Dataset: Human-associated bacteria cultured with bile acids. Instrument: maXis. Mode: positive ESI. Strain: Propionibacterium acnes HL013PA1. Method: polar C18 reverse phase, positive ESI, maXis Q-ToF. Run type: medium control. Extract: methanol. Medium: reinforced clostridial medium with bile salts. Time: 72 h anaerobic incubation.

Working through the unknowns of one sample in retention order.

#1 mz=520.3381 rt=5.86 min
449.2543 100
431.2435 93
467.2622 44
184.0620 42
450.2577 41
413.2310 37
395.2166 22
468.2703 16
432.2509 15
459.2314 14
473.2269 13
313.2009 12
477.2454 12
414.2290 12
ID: Composition C26H51NO7P+; not identified further. This scan alone may not settle the call.

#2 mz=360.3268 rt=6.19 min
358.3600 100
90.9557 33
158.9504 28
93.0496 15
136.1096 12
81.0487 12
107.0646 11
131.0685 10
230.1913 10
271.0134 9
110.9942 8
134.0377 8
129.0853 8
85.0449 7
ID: Tentative composition C24H42NO+. This scan alone may not settle the call. Some main peaks are unassigned, so the spectrum may be mixed.

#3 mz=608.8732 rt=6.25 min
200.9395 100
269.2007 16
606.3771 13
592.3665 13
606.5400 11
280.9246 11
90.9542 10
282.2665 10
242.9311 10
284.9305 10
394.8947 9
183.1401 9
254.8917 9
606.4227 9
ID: Reads as inorganic or metal-containing ion. This scan alone may not settle the call.

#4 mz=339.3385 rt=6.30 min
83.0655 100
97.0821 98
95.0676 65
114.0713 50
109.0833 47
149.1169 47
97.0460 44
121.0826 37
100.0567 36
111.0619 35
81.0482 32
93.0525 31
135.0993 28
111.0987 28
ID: No annotation.

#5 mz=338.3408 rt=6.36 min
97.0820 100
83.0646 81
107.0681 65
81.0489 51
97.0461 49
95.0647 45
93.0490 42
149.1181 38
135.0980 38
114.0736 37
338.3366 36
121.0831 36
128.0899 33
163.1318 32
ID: Tentative composition C22H44NO+. This scan alone may not settle the call. Some main peaks are unassigned, so the spectrum may be mixed.

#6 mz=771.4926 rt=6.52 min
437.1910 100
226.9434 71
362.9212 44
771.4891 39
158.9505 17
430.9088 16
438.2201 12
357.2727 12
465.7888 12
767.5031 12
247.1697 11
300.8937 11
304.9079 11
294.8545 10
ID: Tentative composition C40H72N2O10P+. This scan alone may not settle the call. Some main peaks are unassigned, so the spectrum may be mixed.

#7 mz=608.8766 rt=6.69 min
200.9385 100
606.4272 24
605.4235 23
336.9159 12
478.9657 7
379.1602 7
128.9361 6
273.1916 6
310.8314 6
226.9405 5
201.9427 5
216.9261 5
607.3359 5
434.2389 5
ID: Probably not a sample metabolite as such: salt cluster ion, C7H9N2O18Na7K+. This scan alone may not settle the call.

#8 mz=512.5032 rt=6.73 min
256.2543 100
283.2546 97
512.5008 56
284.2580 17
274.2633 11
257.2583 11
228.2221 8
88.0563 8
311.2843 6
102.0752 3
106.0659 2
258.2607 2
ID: Tentative composition C32H66NO3+. This scan alone may not settle the call. Some main peaks are unassigned, so the spectrum may be mixed.

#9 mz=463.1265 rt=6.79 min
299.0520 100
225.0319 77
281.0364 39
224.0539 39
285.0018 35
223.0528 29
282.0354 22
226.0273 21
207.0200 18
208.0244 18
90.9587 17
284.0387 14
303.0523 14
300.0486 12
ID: Reads as siloxane background ion. This scan alone may not settle the call.

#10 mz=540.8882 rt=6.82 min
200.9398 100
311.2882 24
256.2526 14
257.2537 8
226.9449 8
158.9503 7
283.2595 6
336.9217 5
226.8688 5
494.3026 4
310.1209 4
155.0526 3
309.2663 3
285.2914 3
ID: Reads as inorganic or metal-containing ion. This scan alone may not settle the call.

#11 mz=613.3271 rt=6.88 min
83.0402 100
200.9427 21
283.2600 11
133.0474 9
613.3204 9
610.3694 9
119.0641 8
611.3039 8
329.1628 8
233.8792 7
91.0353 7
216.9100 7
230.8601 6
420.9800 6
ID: Tentative composition C34H37N12+. This scan alone may not settle the call. Some main peaks are unassigned, so the spectrum may be mixed.

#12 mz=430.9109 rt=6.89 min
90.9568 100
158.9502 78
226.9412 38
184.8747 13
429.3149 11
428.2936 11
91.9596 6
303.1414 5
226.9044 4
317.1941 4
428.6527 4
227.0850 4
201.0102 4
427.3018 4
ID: Reads as inorganic or metal-containing ion.

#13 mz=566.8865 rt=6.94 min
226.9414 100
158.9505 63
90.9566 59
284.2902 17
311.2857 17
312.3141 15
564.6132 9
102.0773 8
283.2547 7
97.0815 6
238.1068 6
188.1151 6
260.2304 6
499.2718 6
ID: Reads as inorganic or metal-containing ion.

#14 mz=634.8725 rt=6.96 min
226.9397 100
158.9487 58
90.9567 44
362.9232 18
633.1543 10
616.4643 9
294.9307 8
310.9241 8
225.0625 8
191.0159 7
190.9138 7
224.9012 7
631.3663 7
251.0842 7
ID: Reads as inorganic or metal-containing ion. This scan alone may not settle the call.

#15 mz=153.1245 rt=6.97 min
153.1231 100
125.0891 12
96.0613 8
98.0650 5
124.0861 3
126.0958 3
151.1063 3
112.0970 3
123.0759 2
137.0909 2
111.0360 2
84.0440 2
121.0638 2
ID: Small ions: 124.0861 C6H10N3+.

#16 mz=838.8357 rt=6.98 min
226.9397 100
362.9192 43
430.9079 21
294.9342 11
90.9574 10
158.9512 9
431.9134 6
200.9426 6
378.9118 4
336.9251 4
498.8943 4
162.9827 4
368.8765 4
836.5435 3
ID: Probably not a sample metabolite as such: salt cluster ion, C12H12O24Na13+. This scan alone may not settle the call.

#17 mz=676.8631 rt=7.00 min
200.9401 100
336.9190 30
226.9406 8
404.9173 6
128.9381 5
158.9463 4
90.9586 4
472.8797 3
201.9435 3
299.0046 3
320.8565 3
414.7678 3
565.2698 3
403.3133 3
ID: Reads as inorganic or metal-containing ion.

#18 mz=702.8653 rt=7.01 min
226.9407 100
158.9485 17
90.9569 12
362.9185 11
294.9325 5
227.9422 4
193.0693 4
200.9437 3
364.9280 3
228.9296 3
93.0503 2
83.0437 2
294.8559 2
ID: Probably not a sample metabolite as such: salt cluster ion, C10O10F15Na6+. This scan alone may not settle the call.

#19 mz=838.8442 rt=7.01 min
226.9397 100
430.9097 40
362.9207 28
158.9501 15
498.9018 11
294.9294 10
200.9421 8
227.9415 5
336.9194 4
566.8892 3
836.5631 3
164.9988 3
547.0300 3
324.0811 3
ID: Probably not a sample metabolite as such: salt cluster ion, C12H8O20F6Na11+. This scan alone may not settle the call.

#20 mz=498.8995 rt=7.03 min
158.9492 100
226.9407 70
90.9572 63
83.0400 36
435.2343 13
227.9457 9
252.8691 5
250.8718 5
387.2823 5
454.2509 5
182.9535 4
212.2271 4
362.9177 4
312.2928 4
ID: Reads as inorganic or metal-containing ion.
